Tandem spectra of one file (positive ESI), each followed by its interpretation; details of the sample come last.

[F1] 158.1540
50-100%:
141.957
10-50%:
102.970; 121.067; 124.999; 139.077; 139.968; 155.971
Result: Best ion formula, uncertain: C9H20NO+. Some main peaks are unassigned, so the spectrum may be mixed. RT 1.8 min.

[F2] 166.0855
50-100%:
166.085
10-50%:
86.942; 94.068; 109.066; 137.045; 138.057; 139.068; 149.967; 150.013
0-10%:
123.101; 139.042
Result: Best ion formula, uncertain: C9H12NO2+. RT 3.9 min.

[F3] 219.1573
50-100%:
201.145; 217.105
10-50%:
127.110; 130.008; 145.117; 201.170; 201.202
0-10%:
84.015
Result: Best ion formula, uncertain: C11H23O4+. Some main peaks are unassigned, so the spectrum may be mixed. RT 4.7 min.

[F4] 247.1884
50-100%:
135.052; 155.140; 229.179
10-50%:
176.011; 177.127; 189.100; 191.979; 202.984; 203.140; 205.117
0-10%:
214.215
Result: Tentatively the lipid MG 10:0 (C13H26O4, [M+H]+). Some main peaks are unassigned, so the spectrum may be mixed. RT 5.5 min.

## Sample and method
Organism or sample type: Homo sapiens
Mass spectrometer: maXis
Preparation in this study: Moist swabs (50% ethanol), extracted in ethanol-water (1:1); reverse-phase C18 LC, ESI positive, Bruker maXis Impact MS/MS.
Sample: clinical group: healthy; extract: ethanol-water (1:1); method: electrospray ionization (positive), C18 reverse phase, maXis Impact; material: skin swab
Project: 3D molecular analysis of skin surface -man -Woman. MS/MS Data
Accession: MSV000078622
